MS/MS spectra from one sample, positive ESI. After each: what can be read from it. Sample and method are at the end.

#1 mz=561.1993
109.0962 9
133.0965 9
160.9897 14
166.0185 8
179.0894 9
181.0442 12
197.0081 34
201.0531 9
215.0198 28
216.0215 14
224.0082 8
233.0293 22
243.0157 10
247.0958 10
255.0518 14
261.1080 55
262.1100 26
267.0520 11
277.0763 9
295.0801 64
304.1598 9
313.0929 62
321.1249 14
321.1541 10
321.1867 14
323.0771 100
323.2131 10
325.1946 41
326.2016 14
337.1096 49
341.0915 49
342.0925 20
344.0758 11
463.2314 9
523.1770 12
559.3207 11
Ion formula probably C29H29F4N2O5+. RT = 294 s.
Structure candidates for C29H28F4N2O5 [M+H]+, most likely first: COCCCOC(=O)Cc1ccc(C)cc1OCc1cc(-c2ccnc(CN)c2F)c2occ(C(F)(F)F)c2c1: 20%; other: 80%
Peak assignments: 133.0965 = C5H13N2O2+; 181.0442 = C13H6F+; 197.0081 = C9H2F3NO+•; 201.0531 = C12H9O3+; 233.0293 = C9H6F3NO3+•; 313.0929 = C18H12F3N2+; 323.0771 = C19H10F3N2+; 325.1946 = C22H26FO+

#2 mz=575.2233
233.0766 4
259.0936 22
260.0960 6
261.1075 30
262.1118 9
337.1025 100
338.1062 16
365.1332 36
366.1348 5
Ion formula probably C31H36NaO9+. RT = 306 s.
Peak assignments: 259.0936 = C13H16NaO4+; 365.1332 = C20H22NaO5+

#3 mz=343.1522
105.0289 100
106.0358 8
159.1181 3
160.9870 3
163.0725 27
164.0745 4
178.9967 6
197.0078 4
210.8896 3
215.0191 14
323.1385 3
The ion is C20H23O5+. Some main peaks are unassigned, so the spectrum may be mixed. RT = 290 s

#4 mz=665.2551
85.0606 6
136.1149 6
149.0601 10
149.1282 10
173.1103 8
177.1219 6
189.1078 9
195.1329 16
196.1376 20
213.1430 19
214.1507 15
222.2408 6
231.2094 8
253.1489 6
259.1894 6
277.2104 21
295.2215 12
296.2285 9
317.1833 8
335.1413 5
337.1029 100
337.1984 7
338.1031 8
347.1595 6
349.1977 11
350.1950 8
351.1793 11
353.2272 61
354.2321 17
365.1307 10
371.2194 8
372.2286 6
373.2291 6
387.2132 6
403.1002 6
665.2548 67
Fragments with one fitting formula: 149.1282 C6H17N2O2+. No confident formula. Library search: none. RT = 295 s

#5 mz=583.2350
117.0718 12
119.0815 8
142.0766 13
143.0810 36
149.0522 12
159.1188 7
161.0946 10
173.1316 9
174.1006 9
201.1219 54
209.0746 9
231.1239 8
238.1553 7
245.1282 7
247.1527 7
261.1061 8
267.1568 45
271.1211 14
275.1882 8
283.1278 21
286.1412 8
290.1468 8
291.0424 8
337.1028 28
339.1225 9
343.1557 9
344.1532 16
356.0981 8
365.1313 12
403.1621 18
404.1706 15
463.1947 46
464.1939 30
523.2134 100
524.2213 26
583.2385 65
Losses from the precursor: C2H4O2 to 523.2134. Fragments with one fitting formula: 173.1316 C13H17+, 143.0810 C6H11N2O2+. No confident formula. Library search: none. RT = 316 s

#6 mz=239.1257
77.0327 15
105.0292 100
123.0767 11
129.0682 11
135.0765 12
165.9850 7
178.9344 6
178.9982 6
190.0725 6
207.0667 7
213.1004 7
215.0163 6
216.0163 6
The ion is C13H19O4+. A better scan would help confirm this. Some main peaks are unassigned, so the spectrum may be mixed. RT = 284 s

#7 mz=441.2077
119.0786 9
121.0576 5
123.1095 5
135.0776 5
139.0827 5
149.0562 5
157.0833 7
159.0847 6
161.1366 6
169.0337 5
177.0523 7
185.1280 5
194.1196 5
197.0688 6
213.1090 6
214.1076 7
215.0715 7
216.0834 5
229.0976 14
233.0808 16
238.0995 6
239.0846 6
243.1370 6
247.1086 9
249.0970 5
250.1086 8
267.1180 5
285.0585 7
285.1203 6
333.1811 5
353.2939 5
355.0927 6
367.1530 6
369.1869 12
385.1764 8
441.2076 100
Ion formula probably C20H34NaO9+. This ion alone may not settle the call. RT = 297 s

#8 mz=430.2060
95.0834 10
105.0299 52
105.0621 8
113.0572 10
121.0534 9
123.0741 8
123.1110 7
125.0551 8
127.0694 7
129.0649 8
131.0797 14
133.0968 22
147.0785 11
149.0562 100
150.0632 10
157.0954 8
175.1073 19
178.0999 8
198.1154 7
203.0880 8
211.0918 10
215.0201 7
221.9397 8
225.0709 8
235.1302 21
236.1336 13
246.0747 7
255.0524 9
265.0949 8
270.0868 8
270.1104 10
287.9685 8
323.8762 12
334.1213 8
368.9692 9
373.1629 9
Ion formula probably C20H32NO9+. A better scan would help confirm this. Some main peaks are unassigned, so the spectrum may be mixed. RT = 302 s

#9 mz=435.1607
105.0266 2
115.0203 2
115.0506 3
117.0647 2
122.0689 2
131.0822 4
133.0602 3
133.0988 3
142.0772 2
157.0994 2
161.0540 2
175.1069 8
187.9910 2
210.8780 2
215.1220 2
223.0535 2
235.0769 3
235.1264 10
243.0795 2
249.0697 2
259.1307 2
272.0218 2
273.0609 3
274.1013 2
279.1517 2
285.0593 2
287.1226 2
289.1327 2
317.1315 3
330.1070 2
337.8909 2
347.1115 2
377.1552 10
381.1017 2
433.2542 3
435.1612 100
Ion formula probably C20H28NaO9+. A better scan would help confirm this. RT = 301 s

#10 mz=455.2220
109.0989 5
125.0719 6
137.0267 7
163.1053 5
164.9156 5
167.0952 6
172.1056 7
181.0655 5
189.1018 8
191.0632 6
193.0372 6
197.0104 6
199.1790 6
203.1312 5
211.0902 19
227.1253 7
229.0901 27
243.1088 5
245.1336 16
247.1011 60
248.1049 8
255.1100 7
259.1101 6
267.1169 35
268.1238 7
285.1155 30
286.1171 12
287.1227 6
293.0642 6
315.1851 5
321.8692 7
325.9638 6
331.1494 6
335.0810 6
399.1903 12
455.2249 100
Ion formula probably C21H36NaO9+. This ion alone may not settle the call. RT = 307 s

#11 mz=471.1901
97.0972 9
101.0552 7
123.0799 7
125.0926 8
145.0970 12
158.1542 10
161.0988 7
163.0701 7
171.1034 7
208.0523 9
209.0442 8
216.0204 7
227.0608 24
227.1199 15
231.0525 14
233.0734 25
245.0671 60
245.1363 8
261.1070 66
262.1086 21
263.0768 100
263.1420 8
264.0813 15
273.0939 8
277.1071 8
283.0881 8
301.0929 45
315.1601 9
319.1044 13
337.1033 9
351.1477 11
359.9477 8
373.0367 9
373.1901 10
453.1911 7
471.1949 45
Fragments with one fitting formula: 158.1542 C9H20NO+, 145.0970 C6H13N2O2+. No confident formula. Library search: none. RT = 312 s

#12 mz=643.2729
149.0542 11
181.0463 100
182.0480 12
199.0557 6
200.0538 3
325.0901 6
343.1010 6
Ion formula probably C34H43O12+. This spectrum alone may not be enough to confirm it. Some main peaks are unassigned, so the spectrum may be mixed. RT = 295 s

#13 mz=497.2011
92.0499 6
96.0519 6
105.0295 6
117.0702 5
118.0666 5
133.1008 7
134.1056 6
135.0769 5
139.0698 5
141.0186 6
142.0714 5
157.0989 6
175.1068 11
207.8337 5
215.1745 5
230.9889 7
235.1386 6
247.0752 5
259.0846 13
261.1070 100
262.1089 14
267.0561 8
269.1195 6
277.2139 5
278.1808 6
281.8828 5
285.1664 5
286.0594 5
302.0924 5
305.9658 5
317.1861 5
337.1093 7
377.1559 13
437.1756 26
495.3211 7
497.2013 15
Fragments with one fitting formula: 141.0186 C6H5O4+, 133.1008 C10H13+, 92.0499 C6H6N+. No confident formula. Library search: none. RT = 299 s

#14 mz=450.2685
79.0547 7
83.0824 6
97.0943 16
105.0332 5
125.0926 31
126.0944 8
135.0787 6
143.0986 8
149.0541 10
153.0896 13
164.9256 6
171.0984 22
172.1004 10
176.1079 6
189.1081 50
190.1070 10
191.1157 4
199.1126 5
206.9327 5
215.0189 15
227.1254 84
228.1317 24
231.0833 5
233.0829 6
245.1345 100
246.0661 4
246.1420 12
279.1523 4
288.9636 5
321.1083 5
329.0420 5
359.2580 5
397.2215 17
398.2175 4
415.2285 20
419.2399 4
The ion is C21H40NO9+. A better scan would help confirm this. Some main peaks are unassigned, so the spectrum may be mixed. RT = 307 s

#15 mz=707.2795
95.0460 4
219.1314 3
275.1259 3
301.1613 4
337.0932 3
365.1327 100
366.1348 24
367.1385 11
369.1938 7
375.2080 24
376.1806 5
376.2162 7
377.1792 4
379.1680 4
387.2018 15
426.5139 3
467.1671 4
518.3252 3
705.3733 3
Ion formula probably C40H44NaO10+. RT = 295 s.
Peak assignments: 95.0460 = C4H8NaO+; 301.1613 = C13H26NaO6+; 365.1327 = C29H17+; 377.1792 = C17H29O9+; 387.2018 = C19H31O8+

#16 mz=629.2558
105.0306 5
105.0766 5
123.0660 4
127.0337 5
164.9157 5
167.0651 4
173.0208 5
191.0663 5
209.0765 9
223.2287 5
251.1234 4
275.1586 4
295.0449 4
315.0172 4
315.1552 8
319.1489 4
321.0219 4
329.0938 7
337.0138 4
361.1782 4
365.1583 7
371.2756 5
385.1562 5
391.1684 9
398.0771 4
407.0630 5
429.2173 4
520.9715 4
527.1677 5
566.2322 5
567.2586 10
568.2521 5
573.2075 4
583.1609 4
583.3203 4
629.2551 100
Ion formula probably C31H42NaO12+. A better scan would help confirm this. RT = 281 s

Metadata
Source: Homo sapiens
MS platform: maXis
Study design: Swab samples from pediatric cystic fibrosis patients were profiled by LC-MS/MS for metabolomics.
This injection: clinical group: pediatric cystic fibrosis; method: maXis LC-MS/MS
Title: Pediatric CF samples
